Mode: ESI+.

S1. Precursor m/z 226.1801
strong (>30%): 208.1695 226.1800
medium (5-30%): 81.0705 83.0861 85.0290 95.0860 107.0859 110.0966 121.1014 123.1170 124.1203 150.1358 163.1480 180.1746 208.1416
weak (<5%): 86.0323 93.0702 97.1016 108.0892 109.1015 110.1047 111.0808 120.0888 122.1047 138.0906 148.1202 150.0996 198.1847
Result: The ion is C13H24NO2+. This scan alone may not settle the call. (p = 0.97). Elutes at 444 s.
Peak formulas, by exact mass: 81.0705 = C6H9+ (C7H15NO2 lost); 83.0861 = C6H11+ (C7H13NO2 lost); 85.0290 = C4H5O2+ (C9H19N lost); 93.0702 = C7H9+ (C6H15NO2 lost); 95.0860 = C7H11+ (C6H13NO2 lost); 97.1016 = C7H13+ (C6H11NO2 lost); 107.0859 = C8H11+ (C5H13NO2 lost); 109.1015 = C8H13+ (C5H11NO2 lost); 110.0966 = C7H12N+ (C6H12O2 lost); 111.0808 = C7H11O+ (C6H13NO lost); 123.1170 = C9H15+ (C4H9NO2 lost); 163.1480 = C12H19+ (CH5NO2 lost); 180.1746 = C12H22N+ (CH2O2 lost); 208.1695 = C13H22NO+ (H2O lost); 226.1800 = C13H24NO2+ (precursor)

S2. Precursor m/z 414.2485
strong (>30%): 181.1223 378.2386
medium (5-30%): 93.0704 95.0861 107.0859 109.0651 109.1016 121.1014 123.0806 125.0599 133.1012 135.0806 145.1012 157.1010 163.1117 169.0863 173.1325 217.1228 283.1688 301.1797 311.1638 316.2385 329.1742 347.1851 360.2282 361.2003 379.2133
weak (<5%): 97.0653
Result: C21H36NO7+; most likely C21H32O7 as [M+NH4]+. No structure assigned. (p = 0.93). Elutes at 454 s.
Peak formulas, by exact mass: 93.0704 = C7H9+; 95.0861 = C7H11+; 97.0653 = C6H9O+; 107.0859 = C8H11+; 109.0651 = C7H9O+; 109.1016 = C8H13+; 125.0599 = C7H9O2+; 157.1010 = C12H13+; 163.1117 = C11H15O+; 169.0863 = C9H13O3+; 173.1325 = C13H17+; 181.1223 = C11H17O2+; 217.1228 = C14H17O2+ (C7H19NO5 lost); 301.1797 = C19H25O3+ (C2H11NO4 lost); 379.2133 = C21H31O6+ (H2O + NH3 lost)

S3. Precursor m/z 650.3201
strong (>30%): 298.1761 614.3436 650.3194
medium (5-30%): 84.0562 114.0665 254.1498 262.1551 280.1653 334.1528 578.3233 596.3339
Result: Small ions: 114.0665 C4H8N3O+, 84.0562 C3H6N3+. No confident formula. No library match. Elutes at 468 s.

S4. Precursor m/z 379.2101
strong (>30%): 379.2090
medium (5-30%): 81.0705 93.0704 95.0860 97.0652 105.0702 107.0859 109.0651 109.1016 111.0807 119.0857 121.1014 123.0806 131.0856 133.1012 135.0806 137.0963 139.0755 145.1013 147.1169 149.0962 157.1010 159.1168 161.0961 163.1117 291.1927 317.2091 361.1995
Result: Small ions: 161.0961 C11H13O+, 159.1168 C12H15+, 147.1169 C11H15+, 131.0856 C10H11+, 119.0857 C9H11+, 111.0807 C7H11O+, 109.1016 C8H13+, 109.0651 C7H9O+, 107.0859 C8H11+, 105.0702 C8H9+, 97.0652 C6H9O+, 95.0860 C7H11+, 93.0704 C7H9+, 81.0705 C6H9+. No confident formula. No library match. Elutes at 477 s.

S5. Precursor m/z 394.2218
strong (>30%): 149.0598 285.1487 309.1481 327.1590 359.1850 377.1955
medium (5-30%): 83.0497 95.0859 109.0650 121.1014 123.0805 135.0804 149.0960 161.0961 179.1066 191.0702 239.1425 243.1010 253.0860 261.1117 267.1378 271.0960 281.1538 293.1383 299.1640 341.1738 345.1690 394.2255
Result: C21H32NO6+; most likely C21H28O6 as [M+NH4]+. No structure assigned. (p = 0.96). Elutes at 544 s.
Peak formulas, by exact mass: 83.0497 = C5H7O+; 95.0859 = C7H11+; 109.0650 = C7H9O+; 149.0598 = C9H9O2+; 161.0961 = C11H13O+; 179.1066 = C11H15O2+; 191.0702 = C11H11O3+; 267.1378 = C18H19O2+ (C3H13NO4 lost); 281.1538 = C19H21O2+ (C2H11NO4 lost); 285.1487 = C18H21O3+ (C3H11NO3 lost); 293.1383 = C16H21O5+ (C5H11NO lost); 327.1590 = C20H23O4+ (CH9NO2 lost); 394.2255 = C21H32NO6+ (precursor)

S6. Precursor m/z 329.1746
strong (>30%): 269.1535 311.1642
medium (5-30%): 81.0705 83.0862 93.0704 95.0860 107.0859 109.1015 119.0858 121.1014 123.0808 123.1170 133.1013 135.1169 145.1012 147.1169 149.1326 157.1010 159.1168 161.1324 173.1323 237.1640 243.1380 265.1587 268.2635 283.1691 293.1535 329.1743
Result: The ion is C20H25O4+. This scan alone may not settle the call. (p = 0.98). Elutes at 598 s.
Possible structures for C20H24O4 [M+H]+ (probability): Crocetin, CC(C=CC=C(C)C(=O)O)=CC=CC=C(C)C=CC=C(C)C(=O)O: 0.36; other: 0.64
Peak formulas, by exact mass: 81.0705 = C6H9+; 83.0862 = C6H11+; 93.0704 = C7H9+; 95.0860 = C7H11+; 107.0859 = C8H11+; 109.1015 = C8H13+; 119.0858 = C9H11+; 123.1170 = C9H15+; 135.1169 = C10H15+ (C10H10O4 lost); 147.1169 = C11H15+ (C9H10O4 lost); 149.1326 = C11H17+ (C9H8O4 lost); 157.1010 = C12H13+ (C8H12O4 lost); 159.1168 = C12H15+ (C8H10O4 lost); 161.1324 = C12H17+ (C8H8O4 lost); 173.1323 = C13H17+ (C7H8O4 lost); 237.1640 = C18H21+ (C2H4O4 lost); 243.1380 = C16H19O2+ (C4H6O2 lost); 265.1587 = C19H21O+ (CH2O2 + H2O lost); 269.1535 = C18H21O2+ (C2H4O2 lost); 283.1691 = C19H23O2+ (CH2O2 lost); 293.1535 = C20H21O2+ (2 H2O lost); 311.1642 = C20H23O3+ (H2O lost); 329.1743 = C20H25O4+ (precursor)

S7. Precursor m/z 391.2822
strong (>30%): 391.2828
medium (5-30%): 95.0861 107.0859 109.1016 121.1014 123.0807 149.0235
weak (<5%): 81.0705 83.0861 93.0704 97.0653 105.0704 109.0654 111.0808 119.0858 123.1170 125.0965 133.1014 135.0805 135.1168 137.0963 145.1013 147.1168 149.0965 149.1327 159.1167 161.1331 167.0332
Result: The ion is C22H40NaO4+. This ion alone may not settle the call. (p = 0.91). Elutes at 636 s.
Peak formulas, by exact mass: 81.0705 = C6H9+; 83.0861 = C6H11+; 93.0704 = C7H9+; 95.0861 = C7H11+; 97.0653 = C6H9O+; 105.0704 = C8H9+; 107.0859 = C8H11+; 109.0654 = C7H9O+; 109.1016 = C8H13+; 111.0808 = C7H11O+; 119.0858 = C9H11+; 123.1170 = C9H15+; 125.0965 = C8H13O+; 135.1168 = C10H15+; 147.1168 = C11H15+; 149.1327 = C11H17+; 159.1167 = C12H15+; 161.1331 = C12H17+; 391.2828 = C22H40NaO4+ (precursor)

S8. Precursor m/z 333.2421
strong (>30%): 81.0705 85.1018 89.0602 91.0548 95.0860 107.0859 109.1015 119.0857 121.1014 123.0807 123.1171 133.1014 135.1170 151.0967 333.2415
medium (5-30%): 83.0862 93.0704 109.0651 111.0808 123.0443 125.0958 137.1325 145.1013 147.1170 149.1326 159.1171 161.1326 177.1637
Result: C21H33O3+; most likely C21H32O3 as [M+H]+. No structure assigned. This scan alone may not settle the call. (p = 0.71). Elutes at 653 s.
Peak formulas, by exact mass: 81.0705 = C6H9+; 83.0862 = C6H11+; 85.1018 = C6H13+; 91.0548 = C7H7+; 93.0704 = C7H9+; 95.0860 = C7H11+; 107.0859 = C8H11+; 109.0651 = C7H9O+; 109.1015 = C8H13+; 111.0808 = C7H11O+; 119.0857 = C9H11+; 123.0443 = C7H7O2+; 123.1171 = C9H15+; 125.0958 = C8H13O+; 135.1170 = C10H15+ (C11H18O3 lost); 137.1325 = C10H17+ (C11H16O3 lost); 147.1170 = C11H15+ (C10H18O3 lost); 149.1326 = C11H17+ (C10H16O3 lost); 159.1171 = C12H15+ (C9H18O3 lost); 161.1326 = C12H17+ (C9H16O3 lost); 177.1637 = C13H21+ (C8H12O3 lost); 333.2415 = C21H33O3+ (precursor)

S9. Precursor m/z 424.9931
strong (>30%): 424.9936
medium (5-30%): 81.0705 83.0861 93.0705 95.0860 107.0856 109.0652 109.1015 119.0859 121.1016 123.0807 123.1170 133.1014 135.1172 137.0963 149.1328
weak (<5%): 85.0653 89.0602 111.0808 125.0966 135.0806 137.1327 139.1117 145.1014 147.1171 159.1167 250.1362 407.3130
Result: Small ions: 149.1328 C11H17+, 147.1171 C11H15+, 139.1117 C9H15O+, 137.1327 C10H17+, 135.1172 C10H15+, 125.0966 C8H13O+, 123.1170 C9H15+, 119.0859 C9H11+, 111.0808 C7H11O+, 109.1015 C8H13+, 109.0652 C7H9O+, 107.0856 C8H11+, 95.0860 C7H11+, 93.0705 C7H9+, 89.0602 C4H9O2+, 85.0653 C5H9O+, 83.0861 C6H11+, 81.0705 C6H9+. Possible markers: 89.0602 (polyethylene glycol unit). No confident formula. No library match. Elutes at 660 s.

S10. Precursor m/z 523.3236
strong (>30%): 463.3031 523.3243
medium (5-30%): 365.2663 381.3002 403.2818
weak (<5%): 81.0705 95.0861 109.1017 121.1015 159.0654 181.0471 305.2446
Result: C27H48NaO8+; most likely C27H48O8 as [M+Na]+. No structure assigned. (p = 0.99). Elutes at 675 s.
Possible structures for C27H48O8 [M+Na]+ (probability): 2,3-diacetyloxypropyl 12-acetyloxyoctadecanoate, CCCCCCC(CCCCCCCCCCC(=O)OCC(COC(C)=O)OC(C)=O)OC(C)=O: 0.30; 1,3-diacetyloxypropan-2-yl 12-acetyloxyoctadecanoate, CCCCCCC(CCCCCCCCCCC(=O)OC(COC(C)=O)COC(C)=O)OC(C)=O: 0.13; CCCCCCCC(CCCCCCCCCC(=O)OCC(COC(C)=O)OC(C)=O)OC(C)=O: 0.10; 2,3-diacetyloxypropyl 10-acetyloxyoctadecanoate, CCCCCCCCC(CCCCCCCCC(=O)OCC(COC(C)=O)OC(C)=O)OC(C)=O: 0.05; 2,3-diacetyloxypropyl 3-acetyloxyoctadecanoate, CCCCCCCCCCCCCCCC(CC(=O)OCC(COC(C)=O)OC(C)=O)OC(C)=O: 0.04; other: 0.38
Peak formulas, by exact mass: 81.0705 = C6H9+; 95.0861 = C7H11+; 109.1017 = C8H13+; 159.0654 = C7H11O4+; 181.0471 = C7H10NaO4+; 365.2663 = C20H38NaO4+ (C7H10O4 lost); 381.3002 = C23H41O4+ (C4H7NaO4 lost); 403.2818 = C23H40NaO4+ (C4H8O4 lost); 463.3031 = C25H44NaO6+ (C2H4O2 lost); 523.3243 = C27H48NaO8+ (precursor)

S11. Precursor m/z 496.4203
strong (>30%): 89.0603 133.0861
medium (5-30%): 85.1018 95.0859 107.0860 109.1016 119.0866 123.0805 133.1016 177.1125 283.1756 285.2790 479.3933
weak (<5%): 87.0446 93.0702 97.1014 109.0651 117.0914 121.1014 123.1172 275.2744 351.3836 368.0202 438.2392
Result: Tentatively 3,6,9,12,15,18-Hexaoxadotriacontan-1-ol, CCCCCCCCCCCCCCOCCOCCOCCOCCOCCOCCO or a related isomer (C26H54O7, [M+NH4]+). (p = 0.56). Elutes at 675 s.
Possible structures for C26H54O7 [M+NH4]+ (probability): 3,6,9,12,15,18-Hexaoxadotriacontan-1-ol, CCCCCCCCCCCCCCOCCOCCOCCOCCOCCOCCO: 0.56; other: 0.44
Peak formulas, by exact mass: 85.1018 = C6H13+; 95.0859 = C7H11+; 97.1014 = C7H13+; 107.0860 = C8H11+; 109.1016 = C8H13+; 119.0866 = C9H11+; 283.1756 = C12H27O7+

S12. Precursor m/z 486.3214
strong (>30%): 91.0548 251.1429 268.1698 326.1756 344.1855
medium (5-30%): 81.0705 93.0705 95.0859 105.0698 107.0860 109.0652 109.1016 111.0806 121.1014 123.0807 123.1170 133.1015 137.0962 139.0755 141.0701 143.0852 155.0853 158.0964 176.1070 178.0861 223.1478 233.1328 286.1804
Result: The ion is C29H44NO5+. (p = 0.96). Elutes at 679 s.
Peak formulas, by exact mass: 81.0705 = C6H9+; 91.0548 = C7H7+; 93.0705 = C7H9+; 95.0859 = C7H11+; 105.0698 = C8H9+; 107.0860 = C8H11+; 109.0652 = C7H9O+; 109.1016 = C8H13+; 111.0806 = C7H11O+; 123.1170 = C9H15+; 139.0755 = C8H11O2+; 141.0701 = C11H9+; 143.0852 = C11H11+; 155.0853 = C12H11+; 158.0964 = C11H12N+; 176.1070 = C11H14NO+; 178.0861 = C10H12NO2+; 223.1478 = C17H19+; 233.1328 = C18H17+; 251.1429 = C18H19O+; 268.1698 = C18H22NO+; 286.1804 = C18H24NO2+; 326.1756 = C20H24NO3+ (C9H20O2 lost)

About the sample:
Source given for the study: environmental samples
Mass spectrometer: Q Exactive
Sample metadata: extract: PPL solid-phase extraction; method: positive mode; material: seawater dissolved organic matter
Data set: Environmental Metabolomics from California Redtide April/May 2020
